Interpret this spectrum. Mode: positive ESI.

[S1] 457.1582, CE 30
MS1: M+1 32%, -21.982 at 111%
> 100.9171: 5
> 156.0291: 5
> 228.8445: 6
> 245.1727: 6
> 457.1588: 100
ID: The ion is C21H26N2NaO8+. Another ion of the same compound would help confirm this. It comes off at 1129 s.

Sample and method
Source given for the study: Reticulitermes speratus
Mass spectrometer: Q Exactive
Sample metadata: sex: male; organism: Reticulitermes speratus; tissue: Primary king midgut content
Repository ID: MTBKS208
